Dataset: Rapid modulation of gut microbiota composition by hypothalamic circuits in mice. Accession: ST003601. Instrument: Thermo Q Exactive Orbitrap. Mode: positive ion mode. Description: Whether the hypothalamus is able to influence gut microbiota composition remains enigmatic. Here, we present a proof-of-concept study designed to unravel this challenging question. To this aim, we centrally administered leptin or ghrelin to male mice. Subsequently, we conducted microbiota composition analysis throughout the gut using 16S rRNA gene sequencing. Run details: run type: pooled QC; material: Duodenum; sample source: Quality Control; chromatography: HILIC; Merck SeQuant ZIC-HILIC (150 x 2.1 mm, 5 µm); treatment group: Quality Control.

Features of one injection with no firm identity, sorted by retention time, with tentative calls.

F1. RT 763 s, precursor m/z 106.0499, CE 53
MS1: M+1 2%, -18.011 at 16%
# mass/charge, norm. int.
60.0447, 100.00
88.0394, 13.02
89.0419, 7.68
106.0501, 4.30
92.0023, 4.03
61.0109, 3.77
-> Neutral losses: H2O to 88.0394, CH2O2 to 60.0447. Assigned ions: 88.0394 C3H6NO2+, 60.0447 C2H6NO+. Likely SERINE, NC(CO)C(=O)O (C3H7NO3, [M+H]+). Class: Carboxylic acids and derivatives. Confidence 0.79.
Ranked candidates for C3H7NO3 [M+H]+: SERINE, NC(CO)C(=O)O: 79% | other: 21%

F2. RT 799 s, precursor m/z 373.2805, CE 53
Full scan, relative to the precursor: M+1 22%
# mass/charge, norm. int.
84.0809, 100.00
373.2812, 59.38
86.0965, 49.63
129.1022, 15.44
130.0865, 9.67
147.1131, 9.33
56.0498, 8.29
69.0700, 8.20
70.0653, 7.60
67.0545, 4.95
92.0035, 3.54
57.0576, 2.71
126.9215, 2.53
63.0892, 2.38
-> Tentatively Leu-Lys-Leu, CC(C)CC(N)C(=O)NC(CCCCN)C(=O)NC(CC(C)C)C(=O)O or a related isomer (C18H36N4O4, [M+H]+). Class: Polypeptides. Confidence 0.52.

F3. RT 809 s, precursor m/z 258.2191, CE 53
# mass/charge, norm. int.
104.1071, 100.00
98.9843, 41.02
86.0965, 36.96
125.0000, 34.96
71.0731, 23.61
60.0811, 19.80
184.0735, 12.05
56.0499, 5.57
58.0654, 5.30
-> Low-mass fragments fit 104.1071 C5H14NO+, 86.0965 C5H12N+, 60.0811 C3H10N+, 58.0654 C3H8N+, 56.0499 C3H6N+. Possible markers: 104.1071 (choline). No formula scored well. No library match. The spectrum may be mixed.

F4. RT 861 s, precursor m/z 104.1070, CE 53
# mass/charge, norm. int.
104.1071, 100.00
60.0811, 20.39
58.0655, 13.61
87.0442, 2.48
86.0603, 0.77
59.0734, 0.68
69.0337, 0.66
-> Neutral losses: C2H6O to 58.0655. Tentatively Choline, C[N+](C)(C)CCO or a related isomer (C5H14NO, [M]+). Class: Organonitrogen compounds. Confidence 0.62. The spectrum may be mixed.
Ranked candidates for C5H14NO [M]+: Choline, C[N+](C)(C)CCO: 46% | other: 54%

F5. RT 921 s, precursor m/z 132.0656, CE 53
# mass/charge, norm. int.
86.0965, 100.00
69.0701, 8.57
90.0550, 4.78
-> Ion formula C5H10NO3+; adduct and structure open. Some main peaks are unassigned, so the spectrum may be mixed. The spectrum may be mixed.

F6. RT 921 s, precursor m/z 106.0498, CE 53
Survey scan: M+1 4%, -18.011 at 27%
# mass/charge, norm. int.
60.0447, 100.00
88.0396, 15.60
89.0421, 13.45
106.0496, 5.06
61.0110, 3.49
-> Neutral losses: H2O to 88.0396, CH2O2 to 60.0447. Likely SERINE, NC(CO)C(=O)O (C3H7NO3, [M+H]+). Class: Carboxylic acids and derivatives. Confidence 0.79.
Ranked candidates for C3H7NO3 [M+H]+: SERINE, NC(CO)C(=O)O: 79% | other: 21%

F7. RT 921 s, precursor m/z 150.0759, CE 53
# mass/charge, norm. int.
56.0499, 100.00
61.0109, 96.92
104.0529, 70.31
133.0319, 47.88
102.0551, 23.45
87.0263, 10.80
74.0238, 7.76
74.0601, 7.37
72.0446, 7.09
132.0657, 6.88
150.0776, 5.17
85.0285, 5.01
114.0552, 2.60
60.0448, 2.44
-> Peaks explained: 102.0551 C4H8NO2+, 56.0499 C3H6N+. C5H12NO4+; most likely C5H11NO4 as [M+H]+. No structure assigned. Some main peaks are unassigned, so the spectrum may be mixed. The spectrum may be mixed.

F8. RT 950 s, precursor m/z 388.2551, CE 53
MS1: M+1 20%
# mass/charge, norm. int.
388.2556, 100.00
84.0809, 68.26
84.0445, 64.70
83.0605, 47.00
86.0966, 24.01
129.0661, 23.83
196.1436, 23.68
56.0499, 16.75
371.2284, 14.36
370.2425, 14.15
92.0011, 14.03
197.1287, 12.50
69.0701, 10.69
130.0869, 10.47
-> Neutral losses: NH3 to 371.2284. Tentatively glutaminylisoleucyllysine, CCC(C)C(NC(=O)C(N)CCC(N)=O)C(=O)NC(CCCCN)C(=O)O or a related isomer (C17H33N5O5, [M+H]+). Class: Polypeptides. Confidence 0.51.
Ranked candidates for C17H33N5O5 [M+H]+: glutaminylisoleucyllysine, CCC(C)C(NC(=O)C(N)CCC(N)=O)C(=O)NC(CCCCN)C(=O)O: 24% | other: 76%

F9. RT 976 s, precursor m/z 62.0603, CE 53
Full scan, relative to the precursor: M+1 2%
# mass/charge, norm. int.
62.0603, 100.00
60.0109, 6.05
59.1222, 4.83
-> Ion formula probably C2H8NO+. May be an in-source fragment.

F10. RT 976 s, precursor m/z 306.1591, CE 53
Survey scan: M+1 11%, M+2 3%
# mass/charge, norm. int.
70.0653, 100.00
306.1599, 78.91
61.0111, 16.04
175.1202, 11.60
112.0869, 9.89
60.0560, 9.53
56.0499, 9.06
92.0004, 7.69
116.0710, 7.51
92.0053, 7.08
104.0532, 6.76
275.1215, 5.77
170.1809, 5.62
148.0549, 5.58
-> Tentatively methionylarginine, CSCCC(N)C(=O)NC(CCCNC(=N)N)C(=O)O or a related isomer (C11H23N5O3S, [M+H]+). Class: Carboxylic acids and derivatives. Confidence 0.50.
Ranked candidates for C11H23N5O3S [M+H]+: methionylarginine, CSCCC(N)C(=O)NC(CCCNC(=N)N)C(=O)O: 20% | Arginylmethionine, CSCCC(NC(=O)C(N)CCCNC(=N)N)C(=O)O: 10% | other: 70%

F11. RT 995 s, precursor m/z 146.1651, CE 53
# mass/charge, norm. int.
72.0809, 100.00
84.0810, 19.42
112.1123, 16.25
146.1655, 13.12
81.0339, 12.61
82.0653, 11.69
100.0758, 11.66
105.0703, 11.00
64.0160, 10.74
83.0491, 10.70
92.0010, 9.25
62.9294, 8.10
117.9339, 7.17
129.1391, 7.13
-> Fragments: 129.1391 C7H17N2+, 72.0809 C4H10N+. Ion formula C7H20N3+; adduct and structure open. May be an in-source fragment. The spectrum may be mixed.

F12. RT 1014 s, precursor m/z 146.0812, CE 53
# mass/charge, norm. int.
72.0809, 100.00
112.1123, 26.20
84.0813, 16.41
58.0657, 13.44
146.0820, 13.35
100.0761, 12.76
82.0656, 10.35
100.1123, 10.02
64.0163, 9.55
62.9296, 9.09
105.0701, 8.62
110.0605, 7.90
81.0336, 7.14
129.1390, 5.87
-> Neutral losses: C2H2O3 to 72.0809. C6H12NO3+; most likely C6H11NO3 as [M+H]+. No structure assigned. Class: Carboxylic acids and derivatives. Confidence 0.88. The spectrum may be mixed.
Ranked candidates for C6H11NO3 [M+H]+: O=C(O)C1CCC(O)CN1: 7% | 3-amino-4-methyl-2-oxopentanoic acid, CC(C)C(N)C(=O)C(=O)O: 5% | 2-formamido-3-methylbutanoic acid, CC(C)C(NC=O)C(=O)O: 5% | other: 83%

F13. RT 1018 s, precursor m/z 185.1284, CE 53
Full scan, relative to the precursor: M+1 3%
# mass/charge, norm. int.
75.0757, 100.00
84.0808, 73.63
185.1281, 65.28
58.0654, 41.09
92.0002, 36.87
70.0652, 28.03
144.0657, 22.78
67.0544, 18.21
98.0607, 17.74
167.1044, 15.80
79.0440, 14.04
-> Ion formula C9H17N2O2+; adduct and structure open.

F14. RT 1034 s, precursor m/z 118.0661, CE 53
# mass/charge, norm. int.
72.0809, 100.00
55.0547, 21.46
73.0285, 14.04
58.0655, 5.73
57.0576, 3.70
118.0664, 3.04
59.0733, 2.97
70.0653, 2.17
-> No formula scored well. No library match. The spectrum may be mixed.

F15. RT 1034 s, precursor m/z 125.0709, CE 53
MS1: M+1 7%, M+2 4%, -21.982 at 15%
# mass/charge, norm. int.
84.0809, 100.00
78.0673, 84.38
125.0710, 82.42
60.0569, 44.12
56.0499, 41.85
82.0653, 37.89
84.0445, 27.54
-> Neutral losses: HNCO to 82.0653. Ion formula C6H9N2O+; adduct and structure open.

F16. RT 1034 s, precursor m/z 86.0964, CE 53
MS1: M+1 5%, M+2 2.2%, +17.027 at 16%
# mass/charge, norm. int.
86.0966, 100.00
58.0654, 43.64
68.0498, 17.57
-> Neutral losses: C2H4 to 58.0654. C5H12N+; most likely C5H11N as [M+H]+. No structure assigned. A better scan would help confirm this. Confidence 0.81.
Ranked candidates for C5H11N [M+H]+: Piperidine, C1CCNCC1: 32% | other: 68%

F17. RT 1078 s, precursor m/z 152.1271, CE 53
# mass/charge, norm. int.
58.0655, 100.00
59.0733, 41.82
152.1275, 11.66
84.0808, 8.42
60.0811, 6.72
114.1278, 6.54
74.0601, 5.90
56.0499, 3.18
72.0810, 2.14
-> Low-mass fragments fit 114.1278 C7H16N+, 60.0811 C3H10N+. No formula scored well. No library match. The spectrum may be mixed.

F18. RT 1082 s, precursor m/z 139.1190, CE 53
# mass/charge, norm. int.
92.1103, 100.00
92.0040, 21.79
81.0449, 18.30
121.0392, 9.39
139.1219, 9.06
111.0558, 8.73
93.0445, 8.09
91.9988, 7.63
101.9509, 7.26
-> No formula scored well. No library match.

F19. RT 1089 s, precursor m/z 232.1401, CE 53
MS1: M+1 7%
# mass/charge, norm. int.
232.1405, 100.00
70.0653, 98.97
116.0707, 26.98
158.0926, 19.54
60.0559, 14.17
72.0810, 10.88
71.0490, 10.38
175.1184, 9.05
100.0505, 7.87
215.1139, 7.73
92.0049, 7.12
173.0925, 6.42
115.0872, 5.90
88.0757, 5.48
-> Fragments: 116.0707 C5H10NO2+, 70.0653 C4H8N+. Tentatively Gly-Arg, N=C(N)NCCCC(NC(=O)CN)C(=O)O or a related isomer (C8H17N5O3, [M+H]+). Class: Carboxylic acids and derivatives. Confidence 0.64.
Ranked candidates for C8H17N5O3 [M+H]+: Gly-Arg, N=C(N)NCCCC(NC(=O)CN)C(=O)O: 64% | Arginylglycine, N=C(N)NCCCC(N)C(=O)NCC(=O)O: 3% | other: 33%

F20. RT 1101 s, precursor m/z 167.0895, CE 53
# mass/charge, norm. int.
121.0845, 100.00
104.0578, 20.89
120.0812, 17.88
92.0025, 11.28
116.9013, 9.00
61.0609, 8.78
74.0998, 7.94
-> Neutral losses: CH2O2 to 121.0845. Ion formula C9H12NO2+; adduct and structure open. What was isolated is the M+1 isotope of that ion.

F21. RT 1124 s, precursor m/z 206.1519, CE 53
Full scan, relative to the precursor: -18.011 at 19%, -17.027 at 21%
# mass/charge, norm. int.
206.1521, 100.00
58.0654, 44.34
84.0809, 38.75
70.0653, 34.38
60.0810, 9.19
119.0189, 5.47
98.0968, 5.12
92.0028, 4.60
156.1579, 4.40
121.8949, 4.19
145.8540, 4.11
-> Low-mass fragments fit 98.0968 C6H12N+, 84.0809 C5H10N+, 70.0653 C4H8N+, 60.0810 C3H10N+, 58.0654 C3H8N+. Possible markers: 84.0809 (lysine or pipecolate immonium), 70.0653 (proline immonium). No formula scored well. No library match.

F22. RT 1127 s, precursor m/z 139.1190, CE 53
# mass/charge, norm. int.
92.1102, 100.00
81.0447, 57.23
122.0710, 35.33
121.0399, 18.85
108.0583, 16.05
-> No formula scored well. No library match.

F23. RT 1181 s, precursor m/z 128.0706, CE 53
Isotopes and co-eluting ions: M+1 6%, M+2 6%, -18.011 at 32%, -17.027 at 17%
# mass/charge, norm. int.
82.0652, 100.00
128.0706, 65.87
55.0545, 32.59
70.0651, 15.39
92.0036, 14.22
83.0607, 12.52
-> Neutral losses: CH2O2 to 82.0652. C6H10NO2+; most likely C6H9NO2 as [M+H]+. No structure assigned. Confidence 0.72.
Ranked candidates for C6H9NO2 [M+H]+: 2,3,4,5-tetrahydropyridine-2-carboxylic acid, O=C(O)C1CCCC=N1: 7% | 4-Methylene-proline, C=C1CNC(C(=O)O)C1: 5% | other: 88%

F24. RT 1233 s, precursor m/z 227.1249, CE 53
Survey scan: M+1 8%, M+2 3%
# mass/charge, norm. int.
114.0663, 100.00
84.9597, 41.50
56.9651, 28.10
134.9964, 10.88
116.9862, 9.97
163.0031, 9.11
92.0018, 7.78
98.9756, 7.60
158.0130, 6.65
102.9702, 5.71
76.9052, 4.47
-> Tentatively Creatinine, CN1CC(=O)NC1=N (C4H7N3O, [2M+H]+). This ion alone may not settle the call. Confidence 0.59.

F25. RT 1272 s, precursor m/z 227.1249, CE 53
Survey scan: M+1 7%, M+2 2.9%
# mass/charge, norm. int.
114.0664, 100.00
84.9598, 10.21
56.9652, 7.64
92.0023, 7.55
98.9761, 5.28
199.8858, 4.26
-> Ion formula C8H15N6O2+; adduct and structure open. A better scan would help confirm this. Confidence 0.96.

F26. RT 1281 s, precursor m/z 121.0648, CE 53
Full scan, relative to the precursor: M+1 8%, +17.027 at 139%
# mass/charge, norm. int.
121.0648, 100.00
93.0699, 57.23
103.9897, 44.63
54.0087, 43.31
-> Neutral losses: CO to 93.0699. Ion formula C8H9O+; adduct and structure open.

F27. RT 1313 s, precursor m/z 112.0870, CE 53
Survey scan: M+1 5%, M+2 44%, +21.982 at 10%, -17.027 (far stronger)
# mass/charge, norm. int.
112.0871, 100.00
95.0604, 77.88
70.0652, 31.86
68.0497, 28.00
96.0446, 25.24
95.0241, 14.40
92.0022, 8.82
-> Neutral losses: NH3 to 95.0604. Peaks explained: 95.0604 C5H7N2+, 70.0652 C4H8N+, 68.0497 C4H6N+. C5H10N3+; most likely C5H9N3 as [M+H]+. No structure assigned. Confidence 0.71.
Ranked candidates for C5H9N3 [M+H]+: 2,5-dihydropyrrole-1-carboximidamide, N=C(N)N1CC=CC1: 14% | 5-imino-3,4-dihydro-2H-pyridin-6-amine, N=C1CCCN=C1N: 6% | other: 80%

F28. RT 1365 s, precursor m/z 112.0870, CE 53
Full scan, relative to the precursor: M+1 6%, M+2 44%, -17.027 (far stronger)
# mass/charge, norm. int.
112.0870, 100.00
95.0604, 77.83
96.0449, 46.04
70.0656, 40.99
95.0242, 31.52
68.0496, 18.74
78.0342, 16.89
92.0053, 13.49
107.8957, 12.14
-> Neutral losses: NH3 to 95.0604. Fragments: 95.0604 C5H7N2+, 70.0656 C4H8N+, 68.0496 C4H6N+. C5H10N3+; most likely C5H9N3 as [M+H]+. No structure assigned. Confidence 0.72.
Ranked candidates for C5H9N3 [M+H]+: 2,5-dihydropyrrole-1-carboximidamide, N=C(N)N1CC=CC1: 15% | 5-imino-3,4-dihydro-2H-pyridin-6-amine, N=C1CCCN=C1N: 6% | other: 79%

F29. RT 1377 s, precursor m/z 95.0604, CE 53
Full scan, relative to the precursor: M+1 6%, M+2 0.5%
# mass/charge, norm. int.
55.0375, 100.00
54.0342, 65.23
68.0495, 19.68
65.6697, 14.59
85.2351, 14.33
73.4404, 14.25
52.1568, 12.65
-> Neutral losses: HCN to 68.0495. Ion formula C5H7N2+; adduct and structure open. May be an in-source fragment. Some main peaks are unassigned, so the spectrum may be mixed.
